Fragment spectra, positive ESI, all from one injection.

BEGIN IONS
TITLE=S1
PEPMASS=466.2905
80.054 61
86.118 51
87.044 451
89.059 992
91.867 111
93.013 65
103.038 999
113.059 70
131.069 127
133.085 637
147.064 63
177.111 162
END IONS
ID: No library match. Formula candidates: C22H45NO7P+, score 0.43. Eluted at 315 s.

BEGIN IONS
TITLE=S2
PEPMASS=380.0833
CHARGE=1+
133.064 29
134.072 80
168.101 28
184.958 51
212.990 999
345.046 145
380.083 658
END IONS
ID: Tentative composition C18H23BrNO3+. Eluted at 350 s.

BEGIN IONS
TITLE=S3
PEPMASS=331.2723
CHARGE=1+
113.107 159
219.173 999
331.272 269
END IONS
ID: C21H35N2O+; most likely C21H34N2O as [M+H]+. No structure assigned. Likely class: Benzene and substituted derivatives. Eluted at 340 s.

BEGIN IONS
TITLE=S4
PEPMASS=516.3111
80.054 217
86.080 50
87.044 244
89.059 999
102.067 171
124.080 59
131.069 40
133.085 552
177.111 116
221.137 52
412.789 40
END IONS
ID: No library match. Formula candidates: C24H47NNaO9+, score 0.55. The first would be C24H47NO9 as [M+Na]+. Eluted at 329 s.

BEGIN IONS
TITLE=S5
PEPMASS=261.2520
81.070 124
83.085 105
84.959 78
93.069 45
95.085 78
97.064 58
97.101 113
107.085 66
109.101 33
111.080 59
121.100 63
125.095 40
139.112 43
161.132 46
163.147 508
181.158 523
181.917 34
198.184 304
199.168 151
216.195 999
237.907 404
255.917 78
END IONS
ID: Tentative composition C14H33N2O2+. Eluted at 389 s.

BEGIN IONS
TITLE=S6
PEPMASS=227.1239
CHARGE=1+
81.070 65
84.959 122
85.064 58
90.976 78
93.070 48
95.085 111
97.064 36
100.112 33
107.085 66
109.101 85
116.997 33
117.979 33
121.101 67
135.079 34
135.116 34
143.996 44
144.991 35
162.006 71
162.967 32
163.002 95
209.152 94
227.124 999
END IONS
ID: Tentative composition C10H20NaO4+. This spectrum alone may not be enough to confirm it. Eluted at 417 s.

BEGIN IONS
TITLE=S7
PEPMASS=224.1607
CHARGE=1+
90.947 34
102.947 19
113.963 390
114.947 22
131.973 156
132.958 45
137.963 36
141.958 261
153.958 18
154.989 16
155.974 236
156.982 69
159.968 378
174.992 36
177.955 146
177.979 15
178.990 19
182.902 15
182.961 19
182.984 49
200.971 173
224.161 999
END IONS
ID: Composition C11H23NNaO2+; not identified further. Another ion of the same compound would help confirm this. Some main peaks are unassigned, so the spectrum may be mixed. Eluted at 340 s.

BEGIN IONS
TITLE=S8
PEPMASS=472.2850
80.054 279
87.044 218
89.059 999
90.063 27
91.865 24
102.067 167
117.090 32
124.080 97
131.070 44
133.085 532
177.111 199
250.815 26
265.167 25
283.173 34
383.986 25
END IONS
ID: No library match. Formula candidates: C22H43NNaO8+, score 0.59. The first would be C22H43NO8 as [M+Na]+. Eluted at 320 s.

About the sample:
Mass spectrometer: Q Exactive
Sample metadata: run type: blank
Title: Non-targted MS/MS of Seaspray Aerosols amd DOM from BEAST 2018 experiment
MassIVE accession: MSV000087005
